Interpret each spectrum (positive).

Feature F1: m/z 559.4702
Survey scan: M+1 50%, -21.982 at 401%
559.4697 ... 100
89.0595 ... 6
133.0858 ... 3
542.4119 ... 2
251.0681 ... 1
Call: Tentative composition C34H64NaO4+. Estimated probability 0.59. It comes off at 488 s. Collision energy 35.

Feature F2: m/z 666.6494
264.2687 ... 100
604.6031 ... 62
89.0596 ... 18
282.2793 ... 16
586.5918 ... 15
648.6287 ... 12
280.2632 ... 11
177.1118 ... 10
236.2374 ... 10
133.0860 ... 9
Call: Small ions: 89.0596 C4H9O2+. Often a marker: 89.0596 (polyethylene glycol unit); isomers are possible. Ranked ion formulas (unconfirmed): C41H84N3O3+ (score 0.14, explains 81%). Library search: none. It comes off at 598 s. Collision energy 35.

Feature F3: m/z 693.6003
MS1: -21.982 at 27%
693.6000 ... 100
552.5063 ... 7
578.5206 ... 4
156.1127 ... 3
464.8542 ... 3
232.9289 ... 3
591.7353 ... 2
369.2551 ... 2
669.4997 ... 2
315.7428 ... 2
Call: Likely inorganic or metal-containing ion. Estimated probability 0.65. It comes off at 462 s. Collision energy 35.

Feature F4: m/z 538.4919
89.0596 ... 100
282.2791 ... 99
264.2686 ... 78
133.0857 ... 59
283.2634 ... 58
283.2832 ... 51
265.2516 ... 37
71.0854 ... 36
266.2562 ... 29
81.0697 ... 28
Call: Composition C34H65O4+; not identified further. Class: Fatty Acyls. What was isolated is the M+1 isotope of that ion. Estimated probability 0.91. The spectrum may be mixed. It comes off at 498 s. Collision energy 35.

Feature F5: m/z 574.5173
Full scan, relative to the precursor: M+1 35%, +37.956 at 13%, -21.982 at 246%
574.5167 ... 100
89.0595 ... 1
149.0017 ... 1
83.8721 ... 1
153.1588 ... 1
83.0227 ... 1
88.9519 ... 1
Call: Composition C35H69NNaO3+; not identified further. This ion alone may not settle the call. It comes off at 489 s. Collision energy 35.

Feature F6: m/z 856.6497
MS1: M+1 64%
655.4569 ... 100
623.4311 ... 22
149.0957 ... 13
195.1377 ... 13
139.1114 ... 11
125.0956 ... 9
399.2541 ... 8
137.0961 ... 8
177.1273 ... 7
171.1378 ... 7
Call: Small ions: 171.1378 C10H19O2+, 149.0957 C10H13O+, 139.1114 C9H15O+, 137.0961 C9H13O+, 125.0956 C8H13O+. Formula: undetermined. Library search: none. It comes off at 499 s. Collision energy 35.

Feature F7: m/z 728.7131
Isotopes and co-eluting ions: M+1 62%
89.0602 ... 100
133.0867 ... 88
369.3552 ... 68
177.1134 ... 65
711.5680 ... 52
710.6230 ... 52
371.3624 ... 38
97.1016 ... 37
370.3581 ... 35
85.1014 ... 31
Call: Small ions: 97.1016 C7H13+, 89.0602 C4H9O2+, 85.1014 C6H13+. Often a marker: 89.0602 (polyethylene glycol unit); isomers are possible. Formula: undetermined. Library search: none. It comes off at 566 s. Collision energy 35.

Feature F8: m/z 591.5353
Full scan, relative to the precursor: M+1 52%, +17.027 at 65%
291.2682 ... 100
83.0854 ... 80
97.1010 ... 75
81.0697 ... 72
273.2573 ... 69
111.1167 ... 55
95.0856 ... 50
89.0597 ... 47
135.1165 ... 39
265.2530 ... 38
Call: Tentative composition C38H71O4+. It comes off at 546 s. Collision energy 35.
Peak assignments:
291.2682 C20H35O+
273.2573 C20H33+
265.2530 C18H33O+
135.1165 C10H15+
111.1167 C8H15+
97.1010 C7H13+
95.0856 C7H11+
83.0854 C6H11+
81.0697 C6H9+

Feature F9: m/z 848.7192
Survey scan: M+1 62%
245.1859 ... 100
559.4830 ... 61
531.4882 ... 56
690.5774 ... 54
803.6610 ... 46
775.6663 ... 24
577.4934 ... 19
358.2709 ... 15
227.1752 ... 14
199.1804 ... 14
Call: Losses from the precursor: C2H7N to 803.6610. Formula: undetermined. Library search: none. It comes off at 451 s. Collision energy 35.

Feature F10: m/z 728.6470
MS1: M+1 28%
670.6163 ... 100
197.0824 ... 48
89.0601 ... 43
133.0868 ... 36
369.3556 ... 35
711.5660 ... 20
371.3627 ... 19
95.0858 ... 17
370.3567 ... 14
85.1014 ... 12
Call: Small ions: 95.0858 C7H11+, 89.0601 C4H9O2+, 85.1014 C6H13+. Often a marker: 89.0601 (polyethylene glycol unit); isomers are possible. Formula: undetermined. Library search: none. It comes off at 591 s. Collision energy 35.

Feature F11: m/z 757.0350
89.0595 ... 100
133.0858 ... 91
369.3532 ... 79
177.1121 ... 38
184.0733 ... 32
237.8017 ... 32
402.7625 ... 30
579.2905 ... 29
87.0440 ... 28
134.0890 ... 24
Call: Small ions: 89.0595 C4H9O2+, 87.0440 C4H7O2+. Often a marker: 89.0595 (polyethylene glycol unit); isomers are possible. Formula: undetermined. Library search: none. It comes off at 478 s. Collision energy 35.

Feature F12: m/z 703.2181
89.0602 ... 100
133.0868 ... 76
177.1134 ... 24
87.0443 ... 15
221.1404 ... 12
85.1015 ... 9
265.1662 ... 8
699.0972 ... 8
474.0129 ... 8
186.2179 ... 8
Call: Small ions: 89.0602 C4H9O2+, 87.0443 C4H7O2+, 85.1015 C6H13+. Often a marker: 89.0602 (polyethylene glycol unit); isomers are possible. Formula: undetermined. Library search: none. The spectrum may be mixed. It comes off at 477 s. Collision energy 35.

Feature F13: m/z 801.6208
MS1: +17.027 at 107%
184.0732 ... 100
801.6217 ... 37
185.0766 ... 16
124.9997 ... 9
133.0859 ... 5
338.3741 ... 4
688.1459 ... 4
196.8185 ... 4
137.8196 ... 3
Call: Tentative composition C45H87NO8P+. It comes off at 494 s. Collision energy 35.

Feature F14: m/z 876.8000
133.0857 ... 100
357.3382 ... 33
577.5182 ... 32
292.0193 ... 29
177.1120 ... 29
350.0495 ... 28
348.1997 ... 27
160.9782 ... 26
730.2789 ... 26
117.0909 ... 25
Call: Composition C55H106NO6+; not identified further. The spectrum may be mixed. It comes off at 495 s. Collision energy 35.

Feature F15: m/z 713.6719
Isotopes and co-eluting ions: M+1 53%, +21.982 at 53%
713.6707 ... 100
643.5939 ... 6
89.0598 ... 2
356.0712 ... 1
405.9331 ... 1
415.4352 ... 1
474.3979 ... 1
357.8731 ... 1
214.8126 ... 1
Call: Small ions: 89.0598 C4H9O2+. Often a marker: 89.0598 (polyethylene glycol unit); isomers are possible. Ranked ion formulas (unconfirmed): C50H85N2+ (score 0.17, explains 35%). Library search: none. It comes off at 490 s. Collision energy 35.

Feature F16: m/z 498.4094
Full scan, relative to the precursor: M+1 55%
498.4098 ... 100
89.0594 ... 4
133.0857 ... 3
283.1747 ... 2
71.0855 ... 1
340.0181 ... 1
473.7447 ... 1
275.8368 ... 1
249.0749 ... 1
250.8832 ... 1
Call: Small ions: 89.0594 C4H9O2+, 71.0855 C5H11+. Often a marker: 89.0594 (polyethylene glycol unit); isomers are possible. Formula: undetermined. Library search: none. It comes off at 547 s. Collision energy 35.

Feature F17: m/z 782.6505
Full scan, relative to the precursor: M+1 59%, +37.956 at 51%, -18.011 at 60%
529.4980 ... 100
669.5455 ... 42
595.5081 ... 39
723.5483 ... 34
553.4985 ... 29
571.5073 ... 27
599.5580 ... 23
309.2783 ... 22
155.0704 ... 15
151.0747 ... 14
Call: Tentative composition C46H88NO8+. It comes off at 495 s. Collision energy 35.
Peak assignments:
669.5455 C43H73O5+
599.5580 C37H75O5+
529.4980 C36H65O2+
309.2783 C20H37O2+
155.0704 C8H11O3+
151.0747 C9H11O2+

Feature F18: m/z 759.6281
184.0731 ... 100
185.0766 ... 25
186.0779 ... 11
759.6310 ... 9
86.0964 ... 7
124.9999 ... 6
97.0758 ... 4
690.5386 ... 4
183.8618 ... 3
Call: Probably SM 38:2;O2, C43H85N2O6P, as [M+H]+. What was isolated is the M+2 isotope of that ion. Estimated probability 0.86. It comes off at 454 s. Collision energy 35.

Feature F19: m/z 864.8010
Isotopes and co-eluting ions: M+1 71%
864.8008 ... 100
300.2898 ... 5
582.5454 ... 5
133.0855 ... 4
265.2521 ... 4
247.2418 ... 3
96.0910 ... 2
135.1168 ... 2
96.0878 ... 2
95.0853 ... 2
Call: Tentative composition C54H106NO6+. Estimated probability 0.74. It comes off at 464 s. Collision energy 35.
Peak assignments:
864.8008 C54H106NO6+ precursor
582.5454 C36H72NO4+
300.2898 C18H38NO2+
265.2521 C18H33O+
247.2418 C18H31+
135.1168 C10H15+
95.0853 C7H11+

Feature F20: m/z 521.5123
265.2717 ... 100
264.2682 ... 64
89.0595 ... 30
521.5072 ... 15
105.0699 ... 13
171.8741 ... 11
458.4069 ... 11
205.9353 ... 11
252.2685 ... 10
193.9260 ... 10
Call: Tentative composition C34H66NO2+. What was isolated is the M+1 isotope of that ion. It comes off at 472 s. Collision energy 35.

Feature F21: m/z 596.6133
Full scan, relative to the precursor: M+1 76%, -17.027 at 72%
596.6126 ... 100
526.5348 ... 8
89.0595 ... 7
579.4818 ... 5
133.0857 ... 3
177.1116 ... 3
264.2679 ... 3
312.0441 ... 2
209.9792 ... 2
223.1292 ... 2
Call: Small ions: 89.0595 C4H9O2+. Often a marker: 89.0595 (polyethylene glycol unit); isomers are possible. Formula: undetermined. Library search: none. It comes off at 459 s. Collision energy 35.

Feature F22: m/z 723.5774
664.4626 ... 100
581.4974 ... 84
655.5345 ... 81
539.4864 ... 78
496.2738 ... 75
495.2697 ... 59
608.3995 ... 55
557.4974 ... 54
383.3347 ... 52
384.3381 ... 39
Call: Formula: undetermined. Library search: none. The spectrum may be mixed. It comes off at 482 s. Collision energy 35.

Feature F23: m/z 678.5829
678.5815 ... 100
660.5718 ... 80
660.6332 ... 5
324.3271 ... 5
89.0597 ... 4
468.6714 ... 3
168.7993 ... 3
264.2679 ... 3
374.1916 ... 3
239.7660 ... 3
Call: Losses from the precursor: H2O to 660.5718. Ranked ion formulas (unconfirmed): C45H76NO3+ (score 0.84, explains 43%). If right, neutral C45H75NO3, [M+H]+. Assuming C45H76NO3+: fragment formulas: 660.5718 C45H74NO2+, 264.2679 C18H34N+. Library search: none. It comes off at 493 s. Collision energy 35.

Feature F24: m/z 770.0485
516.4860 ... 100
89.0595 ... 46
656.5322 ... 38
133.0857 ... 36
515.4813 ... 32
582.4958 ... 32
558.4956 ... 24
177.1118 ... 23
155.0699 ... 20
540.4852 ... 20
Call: Small ions: 155.0699 C8H11O3+, 89.0595 C4H9O2+. Often a marker: 89.0595 (polyethylene glycol unit); isomers are possible. Formula: undetermined. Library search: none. The spectrum may be mixed. It comes off at 483 s. Collision energy 35.

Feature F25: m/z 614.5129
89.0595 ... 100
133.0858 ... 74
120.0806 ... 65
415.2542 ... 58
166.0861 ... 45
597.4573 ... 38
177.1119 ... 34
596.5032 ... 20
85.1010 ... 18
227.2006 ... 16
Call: Small ions: 120.0806 C8H10N+, 89.0595 C4H9O2+, 85.1010 C6H13+. Often a marker: 120.0806 (phenylalanine immonium), 89.0595 (polyethylene glycol unit); isomers are possible. Formula: undetermined. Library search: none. The spectrum may be mixed. It comes off at 473 s. Collision energy 35.

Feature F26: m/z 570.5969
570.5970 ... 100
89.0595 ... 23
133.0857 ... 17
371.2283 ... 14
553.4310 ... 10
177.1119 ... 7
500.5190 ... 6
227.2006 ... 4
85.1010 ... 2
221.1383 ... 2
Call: Small ions: 89.0595 C4H9O2+, 85.1010 C6H13+. Often a marker: 89.0595 (polyethylene glycol unit); isomers are possible. Formula: undetermined. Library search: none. The spectrum may be mixed. It comes off at 451 s. Collision energy 35.

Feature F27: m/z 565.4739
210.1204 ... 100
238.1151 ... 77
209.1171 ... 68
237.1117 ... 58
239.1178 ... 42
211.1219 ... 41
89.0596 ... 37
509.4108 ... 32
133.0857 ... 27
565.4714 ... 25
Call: Tentative composition C35H63O5+. What was isolated is the M+2 isotope of that ion. It comes off at 456 s. Collision energy 35.

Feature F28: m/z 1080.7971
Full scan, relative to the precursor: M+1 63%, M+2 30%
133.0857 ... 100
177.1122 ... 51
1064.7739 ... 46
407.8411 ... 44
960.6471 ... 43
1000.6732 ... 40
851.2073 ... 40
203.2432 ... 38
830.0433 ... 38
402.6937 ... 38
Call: Tentative composition C54H114NO19+. This spectrum alone may not be enough to confirm it. Some main peaks are unassigned, so the spectrum may be mixed. It comes off at 498 s. Collision energy 35.

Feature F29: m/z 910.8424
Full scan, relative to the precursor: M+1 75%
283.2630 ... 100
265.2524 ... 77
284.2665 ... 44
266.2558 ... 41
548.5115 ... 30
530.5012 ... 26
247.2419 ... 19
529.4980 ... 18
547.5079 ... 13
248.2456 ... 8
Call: Formula: undetermined. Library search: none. It comes off at 575 s. Collision energy 35.

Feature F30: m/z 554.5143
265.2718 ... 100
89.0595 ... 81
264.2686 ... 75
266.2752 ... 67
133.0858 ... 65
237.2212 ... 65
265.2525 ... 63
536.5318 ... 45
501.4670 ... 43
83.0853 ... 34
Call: Composition C34H68NO4+; not identified further. This ion alone may not settle the call. Estimated probability 0.91. The spectrum may be mixed. It comes off at 490 s. Collision energy 35.
Peak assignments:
501.4670 C34H61O2+
265.2525 C18H33O+
264.2686 C18H34N+
237.2212 C16H29O+
83.0853 C6H11+

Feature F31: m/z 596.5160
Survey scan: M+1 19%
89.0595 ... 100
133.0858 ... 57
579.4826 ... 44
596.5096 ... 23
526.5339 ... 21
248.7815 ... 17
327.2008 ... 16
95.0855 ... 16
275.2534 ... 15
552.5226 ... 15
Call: Small ions: 95.0855 C7H11+, 89.0595 C4H9O2+. Often a marker: 89.0595 (polyethylene glycol unit); isomers are possible. Formula: undetermined. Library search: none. It comes off at 468 s. Collision energy 35.

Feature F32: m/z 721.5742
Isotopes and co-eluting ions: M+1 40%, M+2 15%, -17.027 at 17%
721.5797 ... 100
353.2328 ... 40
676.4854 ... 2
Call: Ranked ion formulas (unconfirmed): C40H82O8P+ (score 0.75, explains 69%). If right, neutral C40H81O8P, [M+H]+. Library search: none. It comes off at 516 s. Collision energy 35.

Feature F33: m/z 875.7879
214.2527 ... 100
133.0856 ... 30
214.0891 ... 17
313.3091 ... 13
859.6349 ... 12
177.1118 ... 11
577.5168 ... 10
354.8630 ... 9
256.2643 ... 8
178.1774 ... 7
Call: Formula: undetermined. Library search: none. It comes off at 480 s. Collision energy 35.

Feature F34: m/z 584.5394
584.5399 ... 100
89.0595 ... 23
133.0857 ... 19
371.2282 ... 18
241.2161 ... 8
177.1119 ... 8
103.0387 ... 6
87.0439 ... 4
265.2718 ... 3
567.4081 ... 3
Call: Tentative composition C37H71NNaO2+. This ion alone may not settle the call. Estimated probability 0.66. The spectrum may be mixed. It comes off at 456 s. Collision energy 35.
Peak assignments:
584.5399 C37H71NNaO2+ precursor
241.2161 C15H29O2+
87.0439 C4H7O2+

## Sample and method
Sample origin: Homo sapiens
Acquired on: Obitrap ID-X Tribrid
Method: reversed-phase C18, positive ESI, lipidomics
Decomposition stage: Skeletonised
Time: 834 days post-mortem
Material: tibial bone
Clinical group: deceased body donor
Dataset: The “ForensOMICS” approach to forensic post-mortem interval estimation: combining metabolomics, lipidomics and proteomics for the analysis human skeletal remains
